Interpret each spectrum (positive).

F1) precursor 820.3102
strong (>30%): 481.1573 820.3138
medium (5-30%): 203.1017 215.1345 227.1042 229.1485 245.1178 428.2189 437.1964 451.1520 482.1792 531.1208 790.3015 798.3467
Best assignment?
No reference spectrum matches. No confident formula. Neutral losses: CH2O to 790.3015. RT 425 s.

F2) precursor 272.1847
strong (>30%): 195.1371 [C12H19O2+ loss of C2H7NO2]
medium (5-30%): 109.0981 111.0807 [C7H11O+ loss of C7H15NO3] 125.0903 135.0788 138.0998 139.0763 149.1280 151.1494 153.0927 167.1387 184.0776 193.1611 196.1416
What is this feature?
Tentative composition C14H26NO4+. This ion alone may not settle the call. (p = 0.79). RT 430 s.

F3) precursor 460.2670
strong (>30%): 119.0847 [C9H11+] 135.0777
medium (5-30%): 102.0532 107.0880 108.0875 120.0759 120.0899 143.0862 151.1097 159.0940 241.0506 363.1931 [C24H27O3+ loss of C2H11NO3] 401.1671 415.2001
What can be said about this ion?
Tentative composition C26H38NO6+. A better scan would help confirm this. (p = 0.78). RT 456 s.

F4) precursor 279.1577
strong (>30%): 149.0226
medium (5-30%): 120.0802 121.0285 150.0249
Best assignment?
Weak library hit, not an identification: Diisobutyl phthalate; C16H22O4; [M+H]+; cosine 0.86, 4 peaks. Formula candidates: C16H23O4+ 0.61. The first would be C16H22O4 as [M+H]+. Assuming C16H23O4+: peaks explained: 149.0226 C8H5O3+, 121.0285 C7H5O2+. RT 521 s.

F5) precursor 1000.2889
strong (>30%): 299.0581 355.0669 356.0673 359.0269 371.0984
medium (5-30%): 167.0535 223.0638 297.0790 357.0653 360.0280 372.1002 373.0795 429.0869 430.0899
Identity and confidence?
Reads as siloxane background ion. (p = 0.95). RT 599 s.

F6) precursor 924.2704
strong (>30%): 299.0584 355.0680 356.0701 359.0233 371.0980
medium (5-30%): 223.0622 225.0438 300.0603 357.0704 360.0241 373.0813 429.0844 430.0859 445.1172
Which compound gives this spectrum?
Reads as siloxane background ion. (p = 0.95). RT 629 s.

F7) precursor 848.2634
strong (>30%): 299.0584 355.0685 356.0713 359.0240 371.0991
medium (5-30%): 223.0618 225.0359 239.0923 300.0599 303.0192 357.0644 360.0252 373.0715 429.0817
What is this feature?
Reads as siloxane background ion. (p = 0.95). RT 672 s.

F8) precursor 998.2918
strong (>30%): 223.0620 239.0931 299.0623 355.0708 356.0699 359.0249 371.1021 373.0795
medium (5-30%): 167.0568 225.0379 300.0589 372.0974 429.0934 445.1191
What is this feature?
Reads as siloxane background ion. (p = 0.95). RT 695 s.

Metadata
Sample origin: Cutibacterium acnes
Mass spectrometer: maXis
Medium: BHI liquid medium
Strain: KPA171202
Material: culture supernatant XAD16 extract
Method: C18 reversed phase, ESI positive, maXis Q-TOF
Treatment: monoculture
Setting: anaerobic culture
Study: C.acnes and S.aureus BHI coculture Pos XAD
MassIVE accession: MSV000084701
